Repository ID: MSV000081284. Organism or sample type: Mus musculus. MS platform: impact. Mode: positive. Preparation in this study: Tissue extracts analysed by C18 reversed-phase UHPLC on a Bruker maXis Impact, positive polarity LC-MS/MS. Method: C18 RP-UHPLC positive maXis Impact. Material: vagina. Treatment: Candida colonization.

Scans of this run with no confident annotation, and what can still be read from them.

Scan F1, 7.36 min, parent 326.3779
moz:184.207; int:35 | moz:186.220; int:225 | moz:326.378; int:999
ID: The ion is C22H48N+. Likely class: Organonitrogen compounds. A better scan would help confirm this. Estimated probability 0.98.

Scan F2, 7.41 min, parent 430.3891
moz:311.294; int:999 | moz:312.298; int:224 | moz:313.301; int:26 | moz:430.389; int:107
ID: [M]+ of C25H52NO4; a weak lead is bis(2-hydroxyethyl)-methyl-(2-octadecanoyloxyethyl)azanium, CCCCCCCCCCCCCCCCCC(=O)OCC[N+](C)(CCO)CCO or something close to it. Estimated probability 0.62.
Candidates, with the chance of each: bis(2-hydroxyethyl)-methyl-(2-octadecanoyloxyethyl)azanium, CCCCCCCCCCCCCCCCCC(=O)OCC[N+](C)(CCO)CCO as [M]+ (0.62) | 2-(2-prop-2-enoxyethoxy)ethyl octadecanoate, C=CCOCCOCCOC(=O)CCCCCCCCCCCCCCCCC as [M+NH4]+ (0.04) | 2-[2-[2-(methylamino)ethoxy]ethoxy]ethyl octadecanoate, CCCCCCCCCCCCCCCCCC(=O)OCCOCCOCCNC as [M+H]+ (0.03) | something else (0.31)

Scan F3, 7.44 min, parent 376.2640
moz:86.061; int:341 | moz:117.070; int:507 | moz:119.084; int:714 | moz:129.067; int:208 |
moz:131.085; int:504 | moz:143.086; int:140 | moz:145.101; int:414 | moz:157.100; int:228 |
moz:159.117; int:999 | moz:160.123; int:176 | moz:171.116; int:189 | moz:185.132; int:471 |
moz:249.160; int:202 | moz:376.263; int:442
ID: Fragment formulas: 159.117 C12H15+, 131.085 C10H11+, 119.084 C9H11+, 117.070 C9H9+. Likely formula C26H33NO ([M+H]+, ion C26H34NO+). Estimated probability 0.86.

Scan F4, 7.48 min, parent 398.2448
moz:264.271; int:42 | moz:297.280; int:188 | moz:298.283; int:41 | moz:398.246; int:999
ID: The ion is C26H33NNaO+. Another ion of the same compound would help confirm this.

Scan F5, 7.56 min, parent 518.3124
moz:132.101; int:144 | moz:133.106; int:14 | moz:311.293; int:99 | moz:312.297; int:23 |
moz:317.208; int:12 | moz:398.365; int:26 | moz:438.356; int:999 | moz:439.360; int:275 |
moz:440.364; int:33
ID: Losses from the precursor: SO3 to 438.356. Likely formula C24H49NO7S ([M+Na]+, ion C24H49NNaO7S+). Estimated probability 0.89.
Candidates for C24H49NO7S [M+Na]+, with the chance of each: CCCCCCCCCCCCCCCCCC(=O)OCCN(CCO)CCOS(=O)(=O)O (in silico) (0.21) | something else (0.79)

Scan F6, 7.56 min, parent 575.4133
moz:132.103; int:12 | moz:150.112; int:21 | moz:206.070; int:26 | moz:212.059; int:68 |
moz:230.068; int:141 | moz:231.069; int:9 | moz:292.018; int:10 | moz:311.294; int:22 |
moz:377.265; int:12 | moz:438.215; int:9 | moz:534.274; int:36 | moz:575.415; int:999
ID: Best ion formula, uncertain: C29H60NaO9+. Another ion of the same compound would help confirm this.

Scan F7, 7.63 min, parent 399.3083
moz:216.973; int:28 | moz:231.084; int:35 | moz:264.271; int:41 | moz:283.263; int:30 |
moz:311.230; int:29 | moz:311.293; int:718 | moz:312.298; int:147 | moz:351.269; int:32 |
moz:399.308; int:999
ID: Tentative formulas, best first: C23H43O5+, score 0.16. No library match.

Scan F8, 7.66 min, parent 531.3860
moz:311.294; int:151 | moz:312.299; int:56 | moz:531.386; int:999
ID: Likely formula C27H56O8 ([M+Na]+, ion C27H56NaO8+). Likely class: Organooxygen compounds. Another ion of the same compound would help confirm this. Estimated probability 0.71.

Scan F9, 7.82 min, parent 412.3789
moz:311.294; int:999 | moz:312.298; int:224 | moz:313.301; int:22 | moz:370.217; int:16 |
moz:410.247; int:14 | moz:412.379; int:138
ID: Best ion formula, uncertain: C25H50NO3+. Estimated probability 0.74.
Candidates for C25H50NO3 [M]+, with the chance of each: 2-(4-methylmorpholin-4-ium-4-yl)ethyl octadecanoate, CCCCCCCCCCCCCCCCCC(=O)OCC[N+]1(C)CCOCC1 (0.24) | something else (0.76)

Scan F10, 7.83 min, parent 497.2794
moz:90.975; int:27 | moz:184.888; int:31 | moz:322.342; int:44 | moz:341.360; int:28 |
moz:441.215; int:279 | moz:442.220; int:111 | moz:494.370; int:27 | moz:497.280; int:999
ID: Losses from the precursor: C4H8 to 441.215. [M+H]+ of C24H40N4O5S; best candidate, uncertain: Cc1c(C)c(S(=O)(=O)NC(N)=NCCCC(N)C(=O)OC(C)(C)C)c(C)c2c1OC(C)(C)CC2. A better scan would help confirm this. Estimated probability 0.53.
Candidates for C24H40N4O5S [M+H]+, with the chance of each: Cc1c(C)c(S(=O)(=O)NC(N)=NCCCC(N)C(=O)OC(C)(C)C)c(C)c2c1OC(C)(C)CC2 (0.53) | something else (0.47)

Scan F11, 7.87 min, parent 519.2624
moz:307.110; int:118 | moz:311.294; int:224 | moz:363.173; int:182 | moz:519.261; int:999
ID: Best ion formula, uncertain: C32H36N2NaO3+. Another ion of the same compound would help confirm this. Estimated probability 0.78.

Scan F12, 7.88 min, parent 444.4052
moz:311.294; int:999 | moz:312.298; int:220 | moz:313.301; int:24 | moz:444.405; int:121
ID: Best ion formula, uncertain: C26H54NO4+. Estimated probability 0.68.
Candidates for C26H54NO4 [M]+, with the chance of each: CCCCCCCCCCCCCCCCCC(=O)OCC[N+](C)(C)CCOCCO (in silico) (0.11) | something else (0.89)

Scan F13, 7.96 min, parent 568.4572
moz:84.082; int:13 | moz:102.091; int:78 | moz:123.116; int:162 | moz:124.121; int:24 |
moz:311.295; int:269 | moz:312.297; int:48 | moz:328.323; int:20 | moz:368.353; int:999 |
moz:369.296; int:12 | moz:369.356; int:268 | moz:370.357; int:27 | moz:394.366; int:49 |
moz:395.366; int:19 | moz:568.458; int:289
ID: Peaks explained: 394.366 C25H48NO2+, 368.353 C23H46NO2+, 311.295 C20H39O2+, 123.116 C9H15+, 102.091 C5H12NO+. Likely formula C33H61NO6 ([M+H]+, ion C33H62NO6+). Estimated probability 0.85.
Candidates for C33H61NO6 [M+H]+, with the chance of each: CCCCCCCCCCCCCCCCCC(=O)OCCN1C(C)(C)CC(OC(=O)CCC(=O)O)CC1(C)C (in silico) (0.21) | something else (0.79)

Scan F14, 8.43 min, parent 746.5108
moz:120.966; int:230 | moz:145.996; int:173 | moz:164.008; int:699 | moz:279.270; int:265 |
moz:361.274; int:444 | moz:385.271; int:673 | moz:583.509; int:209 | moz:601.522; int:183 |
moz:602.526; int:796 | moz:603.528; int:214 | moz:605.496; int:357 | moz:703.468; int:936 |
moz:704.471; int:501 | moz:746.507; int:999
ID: Assigned ions: 703.468 C39H69NaO7P+, 361.274 C23H37O3+, 164.008 C2H8NNaO4P+. Best ion formula, uncertain: C41H74NNaO7P+. Estimated probability 0.72.

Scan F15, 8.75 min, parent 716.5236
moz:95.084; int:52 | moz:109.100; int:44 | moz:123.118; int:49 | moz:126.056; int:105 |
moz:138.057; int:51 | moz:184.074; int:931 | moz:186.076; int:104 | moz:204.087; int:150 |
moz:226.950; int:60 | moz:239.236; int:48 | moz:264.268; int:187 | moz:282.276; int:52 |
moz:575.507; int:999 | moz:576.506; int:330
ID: Losses from the precursor: C2H8NO4P to 575.507. The ion is C39H75NO8P+. A better scan would help confirm this.

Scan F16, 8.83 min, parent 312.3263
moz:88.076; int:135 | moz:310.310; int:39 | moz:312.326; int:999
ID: Likely formula C20H41NO ([M+H]+, ion C20H42NO+). Estimated probability 0.82.
Candidates for C20H41NO [M+H]+, with the chance of each: 4-hexadecylmorpholine, CCCCCCCCCCCCCCCCN1CCOCC1 (0.34) | something else (0.66)

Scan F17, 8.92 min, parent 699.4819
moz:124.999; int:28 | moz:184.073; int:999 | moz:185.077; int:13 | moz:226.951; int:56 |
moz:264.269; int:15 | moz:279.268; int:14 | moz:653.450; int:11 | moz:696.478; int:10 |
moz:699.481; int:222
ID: Tentative formulas, best first: C34H73N2O8P2+, score 0.13. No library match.

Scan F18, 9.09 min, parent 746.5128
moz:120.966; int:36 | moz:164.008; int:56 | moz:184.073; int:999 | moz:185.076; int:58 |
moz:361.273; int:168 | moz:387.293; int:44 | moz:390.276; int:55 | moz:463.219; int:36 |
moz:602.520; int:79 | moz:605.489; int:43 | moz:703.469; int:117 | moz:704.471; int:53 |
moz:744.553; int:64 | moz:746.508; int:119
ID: Best ion formula, uncertain: C41H74NNaO7P+. Estimated probability 0.59.

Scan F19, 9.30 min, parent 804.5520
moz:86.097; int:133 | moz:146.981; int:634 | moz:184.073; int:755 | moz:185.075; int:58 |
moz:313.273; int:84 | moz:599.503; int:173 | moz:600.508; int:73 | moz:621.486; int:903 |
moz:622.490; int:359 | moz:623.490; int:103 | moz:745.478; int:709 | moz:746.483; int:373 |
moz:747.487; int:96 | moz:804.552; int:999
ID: Losses from the precursor: C3H9N to 745.478. Tentatively the lipid PC 36:4 (C44H80NO8P, [M+Na]+). Estimated probability 0.61.

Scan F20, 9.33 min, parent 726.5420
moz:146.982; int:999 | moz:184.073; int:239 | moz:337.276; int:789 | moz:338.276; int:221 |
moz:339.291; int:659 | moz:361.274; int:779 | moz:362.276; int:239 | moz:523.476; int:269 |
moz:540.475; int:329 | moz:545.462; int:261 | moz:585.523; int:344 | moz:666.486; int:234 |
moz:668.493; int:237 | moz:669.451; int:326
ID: Losses from the precursor: C2H8NO4P to 585.523. The ion is C41H77NO7P+. Likely class: Glycerophospholipids. Estimated probability 0.93.

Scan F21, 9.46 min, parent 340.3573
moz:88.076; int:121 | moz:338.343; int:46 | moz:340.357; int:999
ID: Likely formula C22H45NO ([M+H]+, ion C22H46NO+). Estimated probability 0.93.
Candidates for C22H45NO [M+H]+, with the chance of each: 4-octadecylmorpholine, CCCCCCCCCCCCCCCCCCN1CCOCC1 (0.15) | N-octadecylbutanamide, CCCCCCCCCCCCCCCCCCNC(=O)CCC (0.04) | something else (0.81)

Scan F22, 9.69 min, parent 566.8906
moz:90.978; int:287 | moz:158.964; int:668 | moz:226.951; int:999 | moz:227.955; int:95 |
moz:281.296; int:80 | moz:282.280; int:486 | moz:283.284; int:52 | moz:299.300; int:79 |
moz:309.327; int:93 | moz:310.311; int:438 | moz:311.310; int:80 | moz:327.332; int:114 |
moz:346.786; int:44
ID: Likely salt cluster ion: C8O8F12Na5+. Estimated probability 0.82.

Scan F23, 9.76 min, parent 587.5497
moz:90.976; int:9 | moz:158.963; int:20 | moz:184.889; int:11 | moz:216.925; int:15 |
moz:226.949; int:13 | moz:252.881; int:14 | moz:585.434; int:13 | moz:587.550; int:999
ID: Likely inorganic or metal-containing ion. Estimated probability 0.80.

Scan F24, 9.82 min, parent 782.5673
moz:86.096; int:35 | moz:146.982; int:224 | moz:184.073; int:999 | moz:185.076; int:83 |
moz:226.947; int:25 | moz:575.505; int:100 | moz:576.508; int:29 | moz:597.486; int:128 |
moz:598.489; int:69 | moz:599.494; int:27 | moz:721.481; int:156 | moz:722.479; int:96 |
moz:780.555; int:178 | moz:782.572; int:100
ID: Best ion formula, uncertain: C44H81NO8P+. Likely class: Glycerophospholipids. Estimated probability 0.70.

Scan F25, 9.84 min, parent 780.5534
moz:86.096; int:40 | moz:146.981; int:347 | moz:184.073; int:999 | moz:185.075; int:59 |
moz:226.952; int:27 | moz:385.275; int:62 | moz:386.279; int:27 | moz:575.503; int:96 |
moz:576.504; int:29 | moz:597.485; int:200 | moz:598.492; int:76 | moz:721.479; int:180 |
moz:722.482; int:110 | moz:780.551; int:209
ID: Losses from the precursor: C3H9N to 721.479. Assigned ions: 721.479 C39H71NaO8P+, 146.981 C2H5NaO4P+, 86.096 C5H12N+. Best ion formula, uncertain: C42H80NNaO8P+. Likely class: Glycerophospholipids. Estimated probability 0.62.

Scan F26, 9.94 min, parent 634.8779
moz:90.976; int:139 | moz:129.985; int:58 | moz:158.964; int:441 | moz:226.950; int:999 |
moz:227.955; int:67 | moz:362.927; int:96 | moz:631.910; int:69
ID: Likely inorganic or metal-containing ion. Estimated probability 0.80.

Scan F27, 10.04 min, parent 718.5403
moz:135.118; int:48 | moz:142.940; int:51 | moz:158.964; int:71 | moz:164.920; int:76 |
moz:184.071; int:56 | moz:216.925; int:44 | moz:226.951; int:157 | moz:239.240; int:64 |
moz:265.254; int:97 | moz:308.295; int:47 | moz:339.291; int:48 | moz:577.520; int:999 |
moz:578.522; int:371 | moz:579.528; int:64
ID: Losses from the precursor: C2H8NO4P to 577.520. The ion is C39H77NO8P+. Likely class: Glycerophospholipids. A better scan would help confirm this. Estimated probability 0.96.

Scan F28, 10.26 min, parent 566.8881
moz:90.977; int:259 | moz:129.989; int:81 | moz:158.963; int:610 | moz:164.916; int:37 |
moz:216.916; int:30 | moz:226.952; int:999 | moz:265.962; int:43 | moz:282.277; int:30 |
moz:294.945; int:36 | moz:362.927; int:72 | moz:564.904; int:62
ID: Likely inorganic or metal-containing ion. Estimated probability 0.80.

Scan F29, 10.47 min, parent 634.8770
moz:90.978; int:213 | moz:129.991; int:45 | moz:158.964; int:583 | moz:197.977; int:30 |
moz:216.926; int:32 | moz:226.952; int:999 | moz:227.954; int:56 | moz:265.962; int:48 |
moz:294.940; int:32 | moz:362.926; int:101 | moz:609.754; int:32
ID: Likely inorganic or metal-containing ion. Estimated probability 0.80.
